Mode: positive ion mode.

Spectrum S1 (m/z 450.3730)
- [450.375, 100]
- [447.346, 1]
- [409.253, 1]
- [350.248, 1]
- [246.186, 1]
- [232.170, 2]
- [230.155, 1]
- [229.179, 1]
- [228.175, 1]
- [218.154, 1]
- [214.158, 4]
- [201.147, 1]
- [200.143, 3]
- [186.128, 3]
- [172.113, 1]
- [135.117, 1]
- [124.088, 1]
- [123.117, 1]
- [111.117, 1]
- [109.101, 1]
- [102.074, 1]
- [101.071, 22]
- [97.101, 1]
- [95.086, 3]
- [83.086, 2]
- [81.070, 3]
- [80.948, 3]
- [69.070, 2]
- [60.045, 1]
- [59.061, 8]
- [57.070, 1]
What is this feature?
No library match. Formula: undetermined. By mass alone: 172.113 C12H14N+, 109.101 C8H13+, 101.071 C4H9N2O+, 95.086 C7H11+, 83.086 C6H11+, 81.070 C6H9+, 69.070 C5H9+, 60.045 C2H6NO+, 59.061 C2H7N2+. RT = 5.2 min

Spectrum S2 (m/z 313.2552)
- [313.256, 100] "C19H37OS+ (precursor)"
- [298.158, 2]
- [263.273, 1] "C19H35+"
- [203.147, 1] "C11H23OS+"
- [189.131, 2] "C10H21OS+"
- [179.180, 2] "C13H23+"
- [175.116, 1] "C9H19OS+"
- [165.164, 2] "C12H21+"
- [161.099, 2] "C8H17OS+"
- [151.148, 4] "C11H19+"
- [147.084, 2] "C7H15OS+"
- [137.133, 6] "C10H17+"
- [133.068, 3] "C6H13OS+"
- [125.132, 5] "C9H17+"
- [123.117, 12] "C9H15+"
- [121.101, 1] "C9H13+"
- [119.053, 2] "C5H11OS+"
- [111.117, 13] "C8H15+"
- [109.101, 18] "C8H13+"
- [105.037, 2] "C4H9OS+"
- [101.042, 1] "C5H9S+"
- [97.101, 20] "C7H13+"
- [95.086, 21] "C7H11+"
- [91.021, 3] "C3H7OS+"
- [87.026, 1] "C4H7S+"
- [85.101, 4] "C6H13+"
- [83.086, 20] "C6H11+"
- [81.070, 15] "C6H9+"
- [77.006, 6] "C2H5OS+"
- [73.011, 1] "C3H5S+"
- [71.086, 5] "C5H11+"
- [69.070, 19] "C5H9+"
- [67.055, 4] "C5H7+"
- [62.990, 3] "CH3OS+"
- [57.070, 8] "C4H9+"
- [55.055, 6] "C4H7+"
What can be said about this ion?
Ion formula probably C19H37OS+. Confidence 0.85. RT = 5.2 min

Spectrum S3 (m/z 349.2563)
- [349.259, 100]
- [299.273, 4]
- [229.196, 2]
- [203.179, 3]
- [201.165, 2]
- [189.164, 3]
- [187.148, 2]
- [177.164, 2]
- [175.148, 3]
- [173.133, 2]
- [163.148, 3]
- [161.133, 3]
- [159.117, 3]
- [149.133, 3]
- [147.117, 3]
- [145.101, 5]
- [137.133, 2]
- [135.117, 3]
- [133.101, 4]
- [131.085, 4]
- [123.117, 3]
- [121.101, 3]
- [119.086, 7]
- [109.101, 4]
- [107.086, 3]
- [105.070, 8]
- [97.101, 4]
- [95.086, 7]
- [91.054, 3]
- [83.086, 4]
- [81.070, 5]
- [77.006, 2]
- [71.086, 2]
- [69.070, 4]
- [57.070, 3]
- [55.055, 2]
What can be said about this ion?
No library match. Tentative formulas, best first: C22H37OS+ (score 0.87, explains 100%). Under C22H37OS+: main product ions: 299.273 C22H35+, 229.196 C17H25+, 203.179 C15H23+, 201.165 C15H21+, 189.164 C14H21+, 187.148 C14H19+, 177.164 C13H21+, 175.148 C13H19+, 173.133 C13H17+, 163.148 C12H19+, 161.133 C12H17+, 159.117 C12H15+, 149.133 C11H17+, 147.117 C11H15+, 145.101 C11H13+, 137.133 C10H17+, 135.117 C10H15+, 133.101 C10H13+, 131.085 C10H11+, 123.117 C9H15+, 121.101 C9H13+, 119.086 C9H11+, 109.101 C8H13+, 107.086 C8H11+, 105.070 C8H9+, 97.101 C7H13+, 95.086 C7H11+, 91.054 C7H7+, 83.086 C6H11+, 81.070 C6H9+, 77.006 C2H5OS+, 71.086 C5H11+, 69.070 C5H9+, 57.070 C4H9+, 55.055 C4H7+. RT = 5.3 min

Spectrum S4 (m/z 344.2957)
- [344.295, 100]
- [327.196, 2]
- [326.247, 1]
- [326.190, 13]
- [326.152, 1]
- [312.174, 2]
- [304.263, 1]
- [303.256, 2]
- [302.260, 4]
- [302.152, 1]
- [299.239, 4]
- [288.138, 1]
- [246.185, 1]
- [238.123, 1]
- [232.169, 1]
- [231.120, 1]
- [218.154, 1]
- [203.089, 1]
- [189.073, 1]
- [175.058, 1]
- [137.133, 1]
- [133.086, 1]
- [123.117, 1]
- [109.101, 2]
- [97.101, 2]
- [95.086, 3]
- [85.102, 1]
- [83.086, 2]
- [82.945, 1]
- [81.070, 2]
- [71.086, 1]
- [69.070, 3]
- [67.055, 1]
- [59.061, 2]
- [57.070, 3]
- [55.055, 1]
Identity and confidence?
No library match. Formula: undetermined. Precursor loses C2H7N to 299.239. By mass alone: 123.117 C9H15+, 109.101 C8H13+, 97.101 C7H13+, 95.086 C7H11+, 83.086 C6H11+, 81.070 C6H9+, 71.086 C5H11+, 69.070 C5H9+, 59.061 C2H7N2+, 57.070 C4H9+. RT = 5.3 min

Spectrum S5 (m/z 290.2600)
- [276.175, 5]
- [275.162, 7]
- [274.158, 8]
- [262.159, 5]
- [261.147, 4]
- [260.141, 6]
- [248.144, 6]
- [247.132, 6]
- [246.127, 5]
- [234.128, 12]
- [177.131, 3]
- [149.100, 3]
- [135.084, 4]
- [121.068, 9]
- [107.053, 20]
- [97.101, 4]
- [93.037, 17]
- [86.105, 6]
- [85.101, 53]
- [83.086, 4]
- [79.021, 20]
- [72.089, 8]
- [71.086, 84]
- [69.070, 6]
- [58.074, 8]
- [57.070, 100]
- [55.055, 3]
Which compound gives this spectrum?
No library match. Tentative formulas, best first: C18H32N3+ (score 0.12, explains 38%). By mass alone: 85.101 C6H13+, 71.086 C5H11+, 69.070 C5H9+, 57.070 C4H9+. RT = 5.3 min

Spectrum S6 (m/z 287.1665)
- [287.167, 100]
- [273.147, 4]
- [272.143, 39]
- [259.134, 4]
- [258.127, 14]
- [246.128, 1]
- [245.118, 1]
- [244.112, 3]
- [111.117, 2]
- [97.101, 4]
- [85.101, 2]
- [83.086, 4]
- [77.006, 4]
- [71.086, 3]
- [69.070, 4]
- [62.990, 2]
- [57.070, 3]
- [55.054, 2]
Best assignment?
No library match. Formula: undetermined. Precursor loses C2H4 to 259.134. By mass alone: 97.101 C7H13+, 83.086 C6H11+, 71.086 C5H11+, 69.070 C5H9+, 57.070 C4H9+. RT = 5.3 min

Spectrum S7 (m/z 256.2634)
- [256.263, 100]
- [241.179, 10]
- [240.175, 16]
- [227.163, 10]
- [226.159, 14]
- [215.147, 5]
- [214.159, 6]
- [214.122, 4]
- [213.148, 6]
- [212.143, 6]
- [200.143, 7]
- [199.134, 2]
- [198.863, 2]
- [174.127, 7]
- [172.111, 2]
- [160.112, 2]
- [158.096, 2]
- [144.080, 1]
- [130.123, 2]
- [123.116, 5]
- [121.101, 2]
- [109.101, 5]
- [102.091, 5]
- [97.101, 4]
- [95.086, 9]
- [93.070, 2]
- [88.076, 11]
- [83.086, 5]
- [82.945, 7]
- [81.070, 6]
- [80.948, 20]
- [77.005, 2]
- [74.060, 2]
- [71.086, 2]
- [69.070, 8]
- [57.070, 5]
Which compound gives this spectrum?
Ion formula probably C16H34NO+. RT = 5.3 min

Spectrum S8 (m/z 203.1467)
- [203.146, 100] "C11H23OS+ (precursor)"
- [189.116, 7]
- [188.143, 4]
- [186.128, 4]
- [175.099, 1]
- [162.906, 2]
- [162.102, 1]
- [162.043, 3]
- [161.099, 4] "C8H17OS+"
- [160.112, 1]
- [147.084, 1] "C7H15OS+"
- [133.068, 1] "C6H13OS+"
- [129.979, 1]
- [119.052, 3] "C5H11OS+"
- [115.058, 3] "C6H11S+"
- [111.968, 3]
- [111.117, 5] "C8H15+"
- [109.101, 2] "C8H13+"
- [105.037, 4] "C4H9OS+"
- [101.042, 2] "C5H9S+"
- [97.101, 24] "C7H13+"
- [95.085, 7] "C7H11+"
- [91.021, 8] "C3H7OS+"
- [87.026, 2] "C4H7S+"
- [85.101, 6] "C6H13+"
- [83.086, 21] "C6H11+"
- [81.070, 4] "C6H9+"
- [79.002, 1]
- [77.006, 19] "C2H5OS+"
- [73.011, 1] "C3H5S+"
- [71.086, 9] "C5H11+"
- [69.070, 20] "C5H9+"
- [67.055, 2] "C5H7+"
- [62.990, 6] "CH3OS+"
- [57.070, 8] "C4H9+"
- [55.055, 10] "C4H7+"
Identity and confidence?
C11H23OS+; most likely C11H22OS as [M+H]+. No structure assigned. Confidence 0.75. RT = 5.3 min

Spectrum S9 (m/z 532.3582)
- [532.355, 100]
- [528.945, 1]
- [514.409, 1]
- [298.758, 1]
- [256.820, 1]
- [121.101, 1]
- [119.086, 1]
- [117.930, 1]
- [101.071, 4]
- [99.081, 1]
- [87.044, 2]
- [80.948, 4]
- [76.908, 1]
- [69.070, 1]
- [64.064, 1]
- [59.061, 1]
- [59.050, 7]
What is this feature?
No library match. Formula: undetermined. By mass alone: 121.101 C9H13+, 119.086 C9H11+, 101.071 C4H9N2O+, 99.081 C6H11O+, 87.044 C4H7O2+, 69.070 C5H9+, 59.061 C2H7N2+, 59.050 C3H7O+. RT = 5.3 min

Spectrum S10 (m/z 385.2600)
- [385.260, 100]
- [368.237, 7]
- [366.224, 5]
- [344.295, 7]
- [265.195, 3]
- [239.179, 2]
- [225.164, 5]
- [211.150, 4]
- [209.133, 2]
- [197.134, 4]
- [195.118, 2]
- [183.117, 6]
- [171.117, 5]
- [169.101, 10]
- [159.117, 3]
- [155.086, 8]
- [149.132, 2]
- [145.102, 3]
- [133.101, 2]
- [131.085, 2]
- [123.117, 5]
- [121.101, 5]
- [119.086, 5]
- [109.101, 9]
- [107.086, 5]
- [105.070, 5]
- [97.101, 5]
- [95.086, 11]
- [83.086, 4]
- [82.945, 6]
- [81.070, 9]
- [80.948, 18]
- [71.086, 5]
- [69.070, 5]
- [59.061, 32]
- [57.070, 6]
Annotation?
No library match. Formula: undetermined. By mass alone: 171.117 C13H15+, 169.101 C13H13+, 159.117 C12H15+, 155.086 C12H11+, 149.132 C11H17+, 145.102 C11H13+, 133.101 C10H13+, 131.085 C10H11+, 123.117 C9H15+, 121.101 C9H13+, 119.086 C9H11+, 109.101 C8H13+, 107.086 C8H11+, 105.070 C8H9+, 97.101 C7H13+, 95.086 C7H11+, 83.086 C6H11+, 81.070 C6H9+, 71.086 C5H11+, 69.070 C5H9+, 59.061 C2H7N2+, 57.070 C4H9+. RT = 5.3 min

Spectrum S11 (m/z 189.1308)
- [189.131, 100] "C10H21OS+ (precursor)"
- [174.128, 4]
- [172.112, 1]
- [172.087, 4]
- [149.024, 1]
- [148.086, 6]
- [147.083, 1]
- [137.133, 1]
- [133.068, 2] "C6H13OS+"
- [125.071, 5]
- [121.966, 1]
- [119.053, 2] "C5H11OS+"
- [118.086, 1]
- [115.058, 3] "C6H11S+"
- [111.117, 4] "C8H15+"
- [107.060, 6]
- [107.053, 1]
- [105.037, 3] "C4H9OS+"
- [101.042, 3] "C5H9S+"
- [97.101, 12] "C7H13+"
- [95.086, 5] "C7H11+"
- [91.021, 9] "C3H7OS+"
- [87.026, 1] "C4H7S+"
- [85.101, 1]
- [84.045, 1]
- [83.086, 30] "C6H11+"
- [81.070, 6] "C6H9+"
- [77.006, 23] "C2H5OS+"
- [73.029, 6]
- [73.011, 3] "C3H5S+"
- [71.086, 7] "C5H11+"
- [69.070, 22] "C5H9+"
- [67.055, 1]
- [62.990, 9] "CH3OS+"
- [57.070, 10] "C4H9+"
- [55.055, 12] "C4H7+"
What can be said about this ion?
C10H21OS+; most likely C10H20OS as [M+H]+. No structure assigned. Confidence 0.90. RT = 5.3 min

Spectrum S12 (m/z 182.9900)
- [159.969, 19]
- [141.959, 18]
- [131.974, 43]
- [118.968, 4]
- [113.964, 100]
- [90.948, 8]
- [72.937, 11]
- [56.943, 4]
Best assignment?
Likely inorganic or metal-containing ion. Confidence 0.80. RT = 5.3 min

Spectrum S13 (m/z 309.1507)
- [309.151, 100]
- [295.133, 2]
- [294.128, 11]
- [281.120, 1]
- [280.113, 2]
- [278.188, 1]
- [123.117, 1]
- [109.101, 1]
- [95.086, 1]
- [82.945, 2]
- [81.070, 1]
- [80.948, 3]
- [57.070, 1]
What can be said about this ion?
Ion formula probably C20H21O3+. May be an in-source fragment. RT = 5.3 min

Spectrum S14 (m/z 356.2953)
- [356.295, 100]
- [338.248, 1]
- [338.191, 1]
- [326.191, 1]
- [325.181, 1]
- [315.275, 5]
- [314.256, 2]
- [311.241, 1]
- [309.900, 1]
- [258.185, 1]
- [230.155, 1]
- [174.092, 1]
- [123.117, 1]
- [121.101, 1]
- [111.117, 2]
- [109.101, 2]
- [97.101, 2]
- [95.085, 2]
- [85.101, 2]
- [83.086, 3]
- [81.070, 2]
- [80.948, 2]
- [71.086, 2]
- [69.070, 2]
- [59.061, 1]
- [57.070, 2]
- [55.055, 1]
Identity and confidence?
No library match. Formula: undetermined. By mass alone: 123.117 C9H15+, 121.101 C9H13+, 111.117 C8H15+, 109.101 C8H13+, 97.101 C7H13+, 95.085 C7H11+, 85.101 C6H13+, 83.086 C6H11+, 81.070 C6H9+, 71.086 C5H11+, 69.070 C5H9+, 59.061 C2H7N2+, 57.070 C4H9+, 55.055 C4H7+. RT = 5.3 min

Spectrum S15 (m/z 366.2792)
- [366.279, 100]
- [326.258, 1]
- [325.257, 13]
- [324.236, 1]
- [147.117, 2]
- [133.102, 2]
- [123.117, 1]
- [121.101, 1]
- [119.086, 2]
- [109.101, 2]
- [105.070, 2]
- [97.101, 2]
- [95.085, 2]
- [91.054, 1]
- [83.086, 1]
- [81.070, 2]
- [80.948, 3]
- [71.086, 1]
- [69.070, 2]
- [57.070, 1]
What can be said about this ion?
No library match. Formula: undetermined. By mass alone: 147.117 C11H15+, 133.102 C10H13+, 123.117 C9H15+, 121.101 C9H13+, 119.086 C9H11+, 109.101 C8H13+, 105.070 C8H9+, 97.101 C7H13+, 95.085 C7H11+, 83.086 C6H11+, 81.070 C6H9+, 69.070 C5H9+, 57.070 C4H9+. RT = 5.3 min

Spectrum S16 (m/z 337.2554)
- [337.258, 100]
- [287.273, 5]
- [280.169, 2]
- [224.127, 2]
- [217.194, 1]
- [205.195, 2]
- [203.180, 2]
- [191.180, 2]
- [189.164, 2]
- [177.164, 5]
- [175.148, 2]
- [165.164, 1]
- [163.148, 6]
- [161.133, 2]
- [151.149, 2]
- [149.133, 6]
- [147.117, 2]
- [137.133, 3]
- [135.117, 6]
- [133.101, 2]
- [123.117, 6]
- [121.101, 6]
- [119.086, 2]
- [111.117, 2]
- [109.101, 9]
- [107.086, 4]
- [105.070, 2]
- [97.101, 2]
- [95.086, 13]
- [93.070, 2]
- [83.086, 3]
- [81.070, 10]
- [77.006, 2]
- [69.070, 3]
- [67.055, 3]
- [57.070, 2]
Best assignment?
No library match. Tentative formulas, best first: C21H37OS+ (score 0.79, explains 100%). Under C21H37OS+: assigned ions: 287.273 C21H35+, 217.194 C16H25+, 205.195 C15H25+, 203.180 C15H23+, 191.180 C14H23+, 189.164 C14H21+, 177.164 C13H21+, 175.148 C13H19+, 165.164 C12H21+, 163.148 C12H19+, 161.133 C12H17+, 151.149 C11H19+, 149.133 C11H17+, 147.117 C11H15+, 137.133 C10H17+, 135.117 C10H15+, 133.101 C10H13+, 123.117 C9H15+, 121.101 C9H13+, 119.086 C9H11+, 111.117 C8H15+, 109.101 C8H13+, 107.086 C8H11+, 105.070 C8H9+, 97.101 C7H13+, 95.086 C7H11+, 93.070 C7H9+, 83.086 C6H11+, 81.070 C6H9+, 77.006 C2H5OS+, 69.070 C5H9+, 67.055 C5H7+, 57.070 C4H9+. RT = 5.4 min

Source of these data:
Source given for the study: environmental samples
Acquired on: Q Exactive
Preparation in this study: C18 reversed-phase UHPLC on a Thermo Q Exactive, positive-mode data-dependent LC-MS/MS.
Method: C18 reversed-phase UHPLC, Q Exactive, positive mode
Data set: EMP 500 Metabolomics
Tags: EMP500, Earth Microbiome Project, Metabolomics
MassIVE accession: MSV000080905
